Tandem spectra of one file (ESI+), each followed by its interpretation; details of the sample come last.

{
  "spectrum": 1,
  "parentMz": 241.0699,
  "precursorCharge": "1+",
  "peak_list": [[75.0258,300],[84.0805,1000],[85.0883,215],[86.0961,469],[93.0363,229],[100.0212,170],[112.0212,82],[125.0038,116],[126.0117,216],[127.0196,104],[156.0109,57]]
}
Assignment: No formula scored well. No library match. RT = 298 s Energy setting: 35.

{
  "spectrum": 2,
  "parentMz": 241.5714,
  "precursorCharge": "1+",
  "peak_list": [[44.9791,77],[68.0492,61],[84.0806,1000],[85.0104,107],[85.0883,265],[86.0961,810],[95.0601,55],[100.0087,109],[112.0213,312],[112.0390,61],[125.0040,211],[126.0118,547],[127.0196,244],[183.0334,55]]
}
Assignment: No formula scored well. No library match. The spectrum may be mixed. RT = 337 s Energy setting: 35.

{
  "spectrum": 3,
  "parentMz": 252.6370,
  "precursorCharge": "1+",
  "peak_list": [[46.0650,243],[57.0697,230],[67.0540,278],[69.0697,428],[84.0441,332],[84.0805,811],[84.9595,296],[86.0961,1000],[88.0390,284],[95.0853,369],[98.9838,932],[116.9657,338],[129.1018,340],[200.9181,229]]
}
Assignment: Low-mass fragments fit 46.0650 C2H8N+. No formula scored well. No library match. The spectrum may be mixed. RT = 321 s Energy setting: 35.

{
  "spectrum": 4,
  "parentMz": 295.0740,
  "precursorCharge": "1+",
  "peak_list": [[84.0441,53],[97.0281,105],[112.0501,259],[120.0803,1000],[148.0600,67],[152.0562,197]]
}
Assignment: Low-mass fragments fit 120.0803 C8H10N+, 112.0501 C4H6N3O+, 97.0281 C5H5O2+, 84.0441 C4H6NO+. No formula scored well. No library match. The spectrum may be mixed. RT = 310 s Energy setting: 35.

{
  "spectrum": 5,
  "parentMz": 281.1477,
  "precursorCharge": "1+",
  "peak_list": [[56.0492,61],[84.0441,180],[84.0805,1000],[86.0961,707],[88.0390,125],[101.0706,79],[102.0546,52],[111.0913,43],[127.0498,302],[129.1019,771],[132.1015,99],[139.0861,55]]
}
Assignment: Low-mass fragments fit 139.0861 C7H11N2O+, 132.1015 C6H14NO2+, 129.1019 C6H13N2O+, 127.0498 C5H7N2O2+, 102.0546 C4H8NO2+, 101.0706 C4H9N2O+, 88.0390 C3H6NO2+, 86.0961 C5H12N+, 84.0805 C5H10N+, 84.0441 C4H6NO+, 56.0492 C3H6N+. No formula scored well. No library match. RT = 320 s Energy setting: 35.

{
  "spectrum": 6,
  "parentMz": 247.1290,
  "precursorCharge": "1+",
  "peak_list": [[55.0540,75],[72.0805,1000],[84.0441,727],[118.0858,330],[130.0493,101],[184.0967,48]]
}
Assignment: [M+H]+ of C10H18N2O5, probably gamma-glutamylvaline, CC(C)C(NC(=O)CCC(N)C(=O)O)C(=O)O. RT = 269 s Energy setting: 35.
Peaks: 55.0540 C4H7+ loss of C6H12N2O5; 72.0805 C4H10N+ valine immonium; 84.0441 C4H6NO+ loss of C6H13NO4; 118.0858 C5H12NO2+ loss of C5H7NO3; 130.0493 C5H8NO3+ loss of C5H11NO2; 184.0967 C9H14NO3+ loss of CH5NO2
Ranked candidates for C10H18N2O5 [M+H]+: 71% gamma-glutamylvaline, CC(C)C(NC(=O)CCC(N)C(=O)O)C(=O)O; 4% 2-amino-5-[[(1S)-1-carboxybutyl]amino]-5-oxopentanoic acid, CCCC(NC(=O)CCC(N)C(=O)O)C(=O)O; 25% not listed

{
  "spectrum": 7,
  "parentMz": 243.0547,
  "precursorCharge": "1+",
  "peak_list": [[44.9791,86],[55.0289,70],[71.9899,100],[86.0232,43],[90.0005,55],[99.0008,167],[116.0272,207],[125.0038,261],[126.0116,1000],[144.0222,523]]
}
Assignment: [M+H]+ of C8H10N4O3S; a weak lead is CON=C(C(=O)NCC=O)c1csc(N)n1 or something close to it. RT = 307 s Energy setting: 35.
Peaks: 44.9791 CHS+ loss of C7H10N4O3; 55.0289 C2H3N2+ loss of C6H8N2O3S; 71.9899 C2H2NS+ loss of C6H9N3O3; 86.0232 C3H4NO2+ loss of C5H7N3OS; 90.0005 C2H4NOS+ loss of C6H7N3O2; 99.0008 C3H3N2S+ loss of C5H8N2O3; 116.0272 C3H6N3S+ loss of C5H5NO3; 125.0038 C4H3N3S+•; 126.0116 C4H4N3S+ loss of C4H7NO3; 144.0222 C4H6N3OS+ loss of C4H5NO2
Ranked candidates for C8H10N4O3S [M+H]+: 37% CON=C(C(=O)NCC=O)c1csc(N)n1; 63% not listed

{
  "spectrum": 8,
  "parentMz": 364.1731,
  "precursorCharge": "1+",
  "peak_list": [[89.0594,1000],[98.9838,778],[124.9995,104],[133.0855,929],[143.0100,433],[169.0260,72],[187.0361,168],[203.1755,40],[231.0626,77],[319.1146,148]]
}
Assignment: Losses from the precursor: C2H7N to 319.1146. Low-mass fragments fit 133.0855 C6H13O3+, 89.0594 C4H9O2+. Formula candidates: C12H31NO9P+ (score 0.43, explains 90%); C17H27NNaO6+ (score 0.24, explains 86%). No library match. RT = 339 s Energy setting: 35.

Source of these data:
Organism: Homo sapiens
Instrument: Thermo Orbitrap Fusion Lumos Tribrid
Treatment: CD19 CAR T cell therapy
Clinical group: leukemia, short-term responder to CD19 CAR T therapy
Material: bone marrow serum
Method: reversed-phase positive
Time: day 28 after CAR T infusion
Sample metadata: sample source: Bone marrow serum
Title: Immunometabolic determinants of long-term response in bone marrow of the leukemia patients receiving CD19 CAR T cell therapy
